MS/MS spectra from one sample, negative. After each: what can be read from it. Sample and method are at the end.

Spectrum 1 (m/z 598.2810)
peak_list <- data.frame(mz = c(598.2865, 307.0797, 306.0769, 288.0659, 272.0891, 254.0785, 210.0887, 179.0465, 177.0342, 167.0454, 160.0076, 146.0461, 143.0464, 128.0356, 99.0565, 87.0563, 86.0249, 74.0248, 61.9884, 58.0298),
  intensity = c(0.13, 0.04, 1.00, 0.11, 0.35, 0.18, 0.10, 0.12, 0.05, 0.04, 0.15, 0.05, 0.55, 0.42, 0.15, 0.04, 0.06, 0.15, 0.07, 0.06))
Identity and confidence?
Likely formula C28H45N3O9S ([M-H]-, ion C28H44N3O9S-). Likely class: Carboxylic acids and derivatives. CE 27.5.
Fragment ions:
  m/z 58.0298 C2H4NO-
  m/z 74.0248 C2H4NO2-
  m/z 86.0249 C3H4NO2-
  m/z 87.0563 C3H7N2O-
  m/z 99.0565 C4H7N2O-
  m/z 128.0356 C5H6NO3-
  m/z 143.0464 C5H7N2O3-
  m/z 146.0461 C5H8NO4-
  m/z 160.0076 C5H6NO3S-
  m/z 179.0465 C8H7N2O3-
  m/z 210.0887 C9H12N3O3-
  m/z 254.0785 C10H12N3O5-
  m/z 272.0891 C10H14N3O6-
  m/z 288.0659 C10H14N3O5S-
  m/z 598.2865 C28H44N3O9S- precursor

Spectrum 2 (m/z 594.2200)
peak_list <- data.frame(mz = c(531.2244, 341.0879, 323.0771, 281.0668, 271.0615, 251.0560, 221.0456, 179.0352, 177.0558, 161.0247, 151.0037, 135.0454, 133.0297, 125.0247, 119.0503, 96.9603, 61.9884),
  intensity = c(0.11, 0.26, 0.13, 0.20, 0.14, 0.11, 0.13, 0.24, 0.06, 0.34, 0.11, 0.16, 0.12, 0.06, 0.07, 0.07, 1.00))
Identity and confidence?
Tentative formulas, best first: C28H36NO13- 0.90. Under C28H36NO13-: fragment formulas: 341.0879 C15H17O9-, 323.0771 C15H15O8-, 281.0668 C13H13O7-, 271.0615 C15H11O5-, 251.0560 C12H11O6-, 221.0456 C11H9O5-, 179.0352 C9H7O4-, 177.0558 C10H9O3-, 161.0247 C9H5O3-, 135.0454 C8H7O2-, 133.0297 C8H5O2-, 125.0247 C6H5O3-, 119.0503 C8H7O-. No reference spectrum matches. CE 27.5.

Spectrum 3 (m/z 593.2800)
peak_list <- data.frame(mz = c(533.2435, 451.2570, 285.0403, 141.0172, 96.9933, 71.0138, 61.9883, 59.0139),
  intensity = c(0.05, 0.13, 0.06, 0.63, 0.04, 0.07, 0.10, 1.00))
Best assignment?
Small ions: 71.0138 C3H3O2-, 59.0139 C2H3O2-. Formula: undetermined. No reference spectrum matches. CE 27.5.

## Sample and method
Organism listed for the study: Punica granatum
Mass spectrometer: Q Exactive
Dataset: Reference metabolome of Punica granatum, several tissues, redundant spectra removed
